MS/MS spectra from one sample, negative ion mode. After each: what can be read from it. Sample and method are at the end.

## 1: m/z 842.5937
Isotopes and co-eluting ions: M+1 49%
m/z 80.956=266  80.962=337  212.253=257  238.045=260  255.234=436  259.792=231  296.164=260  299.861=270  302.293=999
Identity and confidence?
Tentative composition C46H85NO10P-. Much of the strong signal is not assigned to this ion. tR 966 s. Energy setting: 40.

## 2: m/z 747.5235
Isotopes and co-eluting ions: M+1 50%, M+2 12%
m/z 78.959=649 [O3P-]  152.996=407 [C3H6O5P-]  172.934=156  255.233=681 [C16H31O2-]  281.249=999 [C18H33O2-]  283.264=506  302.276=520  419.257=282 [C21H40O6P-]  538.152=173  593.812=162  747.518=806 [C40H76O10P- (precursor)]
Which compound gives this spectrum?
Tentative composition C40H76O10P-. Likely class: Glycerophospholipids. Confidence 0.79. tR 966 s. Energy setting: 40.

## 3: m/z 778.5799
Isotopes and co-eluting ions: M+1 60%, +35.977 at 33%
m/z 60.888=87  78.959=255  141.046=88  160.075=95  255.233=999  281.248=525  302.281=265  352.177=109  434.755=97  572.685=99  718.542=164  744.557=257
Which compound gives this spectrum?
Tentative composition C45H81NO7P-. A better scan would help confirm this. tR 966 s. Energy setting: 40.

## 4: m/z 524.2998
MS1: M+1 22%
m/z 78.959=534 [O3P-]  152.997=999 [C3H6O5P-]  302.299=640  324.330=177  437.268=660 [C21H42O7P- loss of C3H5NO2]
Identity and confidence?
Likely the lipid LPS 18:0 (C24H48NO9P, [M-H]-). Confidence 0.83. tR 968 s. Energy setting: 40.

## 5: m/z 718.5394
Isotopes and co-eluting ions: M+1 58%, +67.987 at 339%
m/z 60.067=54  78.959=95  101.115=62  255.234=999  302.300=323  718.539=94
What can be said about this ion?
Ranked ion formulas (unconfirmed): C39H77NO8P- 0.59. Under C39H77NO8P-: fragments: 255.234 C16H31O2-, 78.959 O3P-. tR 968 s. Energy setting: 40.

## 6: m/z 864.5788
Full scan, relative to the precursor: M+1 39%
m/z 78.959=524 [O3P-]  115.921=500  279.234=614 [C18H31O2-]  283.264=186 [C18H35O2-]  302.273=595  303.233=999 [C20H31O2-]  477.383=179 [C29H51NO4-•]  790.534=781
Best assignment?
Likely formula C46H80NO8P ([M+CH3COO]-, ion C48H83NO10P-). Confidence 0.77. tR 969 s. Energy setting: 40.

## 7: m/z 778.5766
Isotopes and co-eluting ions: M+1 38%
m/z 55.910=106  78.959=171 [O3P-]  116.029=107  134.944=118  213.154=124  234.150=112 [C14H20NO2-]  255.234=999 [C16H31O2-]  281.249=581 [C18H33O2-]  302.280=267  302.313=142  718.528=234  744.551=307
What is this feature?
Likely formula C45H82NO7P ([M-H]-, ion C45H81NO7P-). Likely class: Glycerophospholipids. A better scan would help confirm this. Confidence 0.93. tR 970 s. Energy setting: 40.

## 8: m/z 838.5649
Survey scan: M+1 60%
m/z 59.014=399 [C2H3O2-]  69.955=256  78.959=508 [O3P-]  152.996=419 [C3H6O5P-]  281.248=999  283.264=814 [C18H35O2-]  302.283=759  343.287=238 [C20H39O4-]  381.838=260  419.257=277 [C21H40O6P-]  604.482=260  751.527=293  825.035=227
Best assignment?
Tentative composition C46H81NO10P-. Confidence 0.65. tR 971 s. Energy setting: 40.

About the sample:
Mass spectrometer: Thermo Q Exactive HF hybrid Orbitrap
Study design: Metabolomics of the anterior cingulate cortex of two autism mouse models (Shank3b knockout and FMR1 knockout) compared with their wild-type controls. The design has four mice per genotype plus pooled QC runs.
Sample metadata: run type: pooled QC; chromatography: Reversed phase; Thermo Hypersil GOLD aQ (100 x 2.1mm,1.9um); material: Brain cortex
Dataset: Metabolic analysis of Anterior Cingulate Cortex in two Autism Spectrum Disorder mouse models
